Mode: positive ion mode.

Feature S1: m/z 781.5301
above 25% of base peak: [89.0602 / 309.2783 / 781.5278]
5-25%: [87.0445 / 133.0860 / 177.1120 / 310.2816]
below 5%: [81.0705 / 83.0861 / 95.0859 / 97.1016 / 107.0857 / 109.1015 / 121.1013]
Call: C38H78NaO14+; most likely C38H78O14 as [M+Na]+. No structure assigned. This ion alone may not settle the call. Confidence 0.70. tR 329 s.
Annotated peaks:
m/z 81.0705 C6H9+
m/z 83.0861 C6H11+
m/z 87.0445 C4H7O2+
m/z 89.0602 C4H9O2+
m/z 95.0859 C7H11+
m/z 97.1016 C7H13+
m/z 107.0857 C8H11+
m/z 109.1015 C8H13+
m/z 121.1013 C9H13+
m/z 133.0860 C6H13O3+
m/z 177.1120 C8H17O4+
m/z 309.2783 C20H37O2+
m/z 781.5278 precursor

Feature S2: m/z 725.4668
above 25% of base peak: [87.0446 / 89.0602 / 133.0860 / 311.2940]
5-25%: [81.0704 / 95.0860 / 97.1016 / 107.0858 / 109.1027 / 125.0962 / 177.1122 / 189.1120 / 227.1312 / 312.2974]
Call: Low-mass fragments fit 133.0860 C6H13O3+, 125.0962 C8H13O+, 107.0858 C8H11+, 97.1016 C7H13+, 95.0860 C7H11+, 89.0602 C4H9O2+, 87.0446 C4H7O2+, 81.0704 C6H9+. Commonly read as 133.0860 (polyethylene glycol unit), 89.0602 (polyethylene glycol unit), though other structures fit. tR 311 s.

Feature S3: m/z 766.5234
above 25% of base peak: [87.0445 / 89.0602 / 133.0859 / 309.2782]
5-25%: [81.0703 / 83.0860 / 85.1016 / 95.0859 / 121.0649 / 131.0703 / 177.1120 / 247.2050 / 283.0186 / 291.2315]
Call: Low-mass fragments fit 133.0859 C6H13O3+, 131.0703 C6H11O3+, 121.0649 C8H9O+, 95.0859 C7H11+, 89.0602 C4H9O2+, 87.0445 C4H7O2+, 85.1016 C6H13+, 83.0860 C6H11+, 81.0703 C6H9+. Commonly read as 133.0859 (polyethylene glycol unit), 89.0602 (polyethylene glycol unit), though other structures fit. tR 324 s.

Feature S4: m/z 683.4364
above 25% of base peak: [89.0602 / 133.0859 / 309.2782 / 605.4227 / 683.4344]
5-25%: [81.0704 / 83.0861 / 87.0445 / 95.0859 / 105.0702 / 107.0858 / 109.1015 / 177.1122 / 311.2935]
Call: C35H64NaO11+; most likely C35H64O11 as [M+Na]+. No structure assigned. This ion alone may not settle the call. Confidence 0.72. tR 326 s.
Annotated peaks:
m/z 81.0704 C6H9+
m/z 83.0861 C6H11+
m/z 87.0445 C4H7O2+
m/z 89.0602 C4H9O2+
m/z 95.0859 C7H11+
m/z 105.0702 C8H9+
m/z 107.0858 C8H11+
m/z 109.1015 C8H13+
m/z 133.0859 C6H13O3+
m/z 177.1122 C8H17O4+
m/z 309.2782 C20H37O2+
m/z 311.2935 C20H39O2+
m/z 683.4344 precursor

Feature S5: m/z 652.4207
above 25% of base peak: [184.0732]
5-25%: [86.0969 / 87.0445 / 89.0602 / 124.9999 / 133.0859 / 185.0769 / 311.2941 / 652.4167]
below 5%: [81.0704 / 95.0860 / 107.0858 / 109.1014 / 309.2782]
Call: Tentative composition C32H63NO10P+. Confidence 0.89. tR 324 s.
Annotated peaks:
m/z 86.0969 C5H12N+
m/z 87.0445 C4H7O2+
m/z 89.0602 C4H9O2+
m/z 95.0860 C7H11+
m/z 107.0858 C8H11+
m/z 109.1014 C8H13+
m/z 124.9999 C2H6O4P+
m/z 133.0859 C6H13O3+
m/z 184.0732 C5H15NO4P+
m/z 309.2782 C20H37O2+
m/z 311.2941 C20H39O2+
m/z 652.4167 precursor

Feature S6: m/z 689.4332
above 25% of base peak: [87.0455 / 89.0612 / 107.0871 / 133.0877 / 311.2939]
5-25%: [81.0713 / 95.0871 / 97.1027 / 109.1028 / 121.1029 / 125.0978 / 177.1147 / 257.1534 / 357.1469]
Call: Tentative composition C32H65O15+. This spectrum alone may not be enough to confirm it. Some main peaks are unassigned, so the spectrum may be mixed. tR 313 s.

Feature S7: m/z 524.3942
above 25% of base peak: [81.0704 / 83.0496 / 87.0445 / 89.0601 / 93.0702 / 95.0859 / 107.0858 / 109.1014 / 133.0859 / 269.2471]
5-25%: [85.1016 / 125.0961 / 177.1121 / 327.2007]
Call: C30H54NO6+; most likely C30H50O6 as [M+NH4]+. No structure assigned. Confidence 0.81. tR 343 s.
Annotated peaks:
m/z 81.0704 C6H9+
m/z 83.0496 C5H7O+
m/z 85.1016 C6H13+
m/z 87.0445 C4H7O2+
m/z 93.0702 C7H9+
m/z 95.0859 C7H11+
m/z 107.0858 C8H11+
m/z 109.1014 C8H13+
m/z 125.0961 C8H13O+
m/z 269.2471 C17H33O2+

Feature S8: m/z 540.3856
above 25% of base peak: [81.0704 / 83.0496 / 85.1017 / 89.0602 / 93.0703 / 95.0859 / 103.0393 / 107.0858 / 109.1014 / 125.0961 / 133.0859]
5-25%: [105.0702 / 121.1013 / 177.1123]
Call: Candidate ion formulas, none certain: C28H55NNaO7+, score 0.13. Low-mass fragments fit 133.0859 C6H13O3+, 125.0961 C8H13O+, 121.1013 C9H13+, 109.1014 C8H13+, 107.0858 C8H11+, 105.0702 C8H9+, 103.0393 C4H7O3+, 95.0859 C7H11+, 93.0703 C7H9+, 89.0602 C4H9O2+, 85.1017 C6H13+, 83.0496 C5H7O+, 81.0704 C6H9+. Commonly read as 133.0859 (polyethylene glycol unit), 89.0602 (polyethylene glycol unit), though other structures fit. tR 337 s.

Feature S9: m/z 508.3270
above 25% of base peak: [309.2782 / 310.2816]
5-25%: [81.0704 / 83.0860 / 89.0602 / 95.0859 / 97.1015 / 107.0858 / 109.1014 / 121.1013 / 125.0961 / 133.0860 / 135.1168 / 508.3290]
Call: Candidate ion formulas, none certain: C28H46NO7+, score 0.63. Under C28H46NO7+: peaks explained: 309.2782 C20H37O2+, 135.1168 C10H15+, 125.0961 C8H13O+, 121.1013 C9H13+, 109.1014 C8H13+, 107.0858 C8H11+, 97.1015 C7H13+, 95.0859 C7H11+, 83.0860 C6H11+, 81.0704 C6H9+. tR 328 s.

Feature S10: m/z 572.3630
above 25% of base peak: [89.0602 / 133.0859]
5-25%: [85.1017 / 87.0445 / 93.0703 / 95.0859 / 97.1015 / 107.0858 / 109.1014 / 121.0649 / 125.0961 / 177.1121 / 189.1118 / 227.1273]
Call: Candidate ion formulas, none certain: C26H54NO12+, score 0.80. If right, neutral C26H50O12, [M+NH4]+. Under C26H54NO12+: main product ions: 227.1273 C12H19O4+, 189.1118 C9H17O4+, 177.1121 C8H17O4+, 133.0859 C6H13O3+, 125.0961 C8H13O+, 121.0649 C8H9O+, 109.1014 C8H13+, 107.0858 C8H11+, 97.1015 C7H13+, 95.0859 C7H11+, 93.0703 C7H9+, 89.0602 C4H9O2+, 87.0445 C4H7O2+, 85.1017 C6H13+. tR 314 s.

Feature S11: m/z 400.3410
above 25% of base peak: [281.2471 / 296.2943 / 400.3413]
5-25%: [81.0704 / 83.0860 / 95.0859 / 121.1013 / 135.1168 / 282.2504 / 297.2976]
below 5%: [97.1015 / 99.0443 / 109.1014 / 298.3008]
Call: Tentative composition C23H46NO4+. Confidence 0.51. tR 316 s.
Annotated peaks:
m/z 81.0704 C6H9+
m/z 83.0860 C6H11+
m/z 95.0859 C7H11+
m/z 97.1015 C7H13+
m/z 109.1014 C8H13+
m/z 121.1013 C9H13+
m/z 135.1168 C10H15+
m/z 281.2471 C18H33O2+ loss of C5H13NO2
m/z 296.2943 C19H38NO+ loss of C4H8O3
m/z 400.3413 precursor

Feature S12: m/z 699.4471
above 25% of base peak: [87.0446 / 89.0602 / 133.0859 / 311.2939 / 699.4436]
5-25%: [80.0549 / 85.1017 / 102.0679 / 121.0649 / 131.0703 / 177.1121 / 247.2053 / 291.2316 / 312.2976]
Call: Candidate ion formulas, none certain: C41H63O9+, score 0.52. If right, neutral C41H62O9, [M+H]+. Under C41H63O9+: fragments: 311.2939 C20H39O2+, 291.2316 C19H31O2+, 247.2053 C17H27O+, 131.0703 C6H11O3+, 121.0649 C8H9O+, 87.0446 C4H7O2+, 85.1017 C6H13+. tR 315 s.

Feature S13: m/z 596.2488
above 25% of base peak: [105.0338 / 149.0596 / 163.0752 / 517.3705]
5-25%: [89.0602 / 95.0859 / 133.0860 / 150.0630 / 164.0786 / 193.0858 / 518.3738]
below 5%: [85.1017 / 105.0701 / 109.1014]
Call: Low-mass fragments fit 133.0860 C6H13O3+, 95.0859 C7H11+, 89.0602 C4H9O2+. Commonly read as 89.0602 (polyethylene glycol unit), though other structures fit. tR 327 s.

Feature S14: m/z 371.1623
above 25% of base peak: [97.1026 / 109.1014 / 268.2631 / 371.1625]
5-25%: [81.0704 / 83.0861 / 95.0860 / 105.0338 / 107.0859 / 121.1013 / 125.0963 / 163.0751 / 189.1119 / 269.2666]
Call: Low-mass fragments fit 125.0963 C8H13O+, 121.1013 C9H13+, 109.1014 C8H13+, 107.0859 C8H11+, 95.0860 C7H11+, 83.0861 C6H11+, 81.0704 C6H9+. tR 321 s.

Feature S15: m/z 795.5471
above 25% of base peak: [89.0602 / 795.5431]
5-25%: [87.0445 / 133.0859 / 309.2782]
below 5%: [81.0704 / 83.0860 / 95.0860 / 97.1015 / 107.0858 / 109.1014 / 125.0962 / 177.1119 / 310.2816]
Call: Tentative composition C39H80NaO14+. This ion alone may not settle the call. Confidence 0.65. tR 328 s.
Annotated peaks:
m/z 81.0704 C6H9+
m/z 83.0860 C6H11+
m/z 87.0445 C4H7O2+
m/z 89.0602 C4H9O2+
m/z 95.0860 C7H11+
m/z 97.1015 C7H13+
m/z 107.0858 C8H11+
m/z 109.1014 C8H13+
m/z 125.0962 C8H13O+
m/z 133.0859 C6H13O3+
m/z 177.1119 C8H17O4+
m/z 309.2782 C20H37O2+
m/z 795.5431 precursor

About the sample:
Source given for the study: environmental samples
MS platform: Q Exactive
Setting: roommates apartment
Extract: 50% ethanol swab
Material: surface swab
Title: MS Human Habitat Group 4
Tags: Room, floor, furniture, environment
Repository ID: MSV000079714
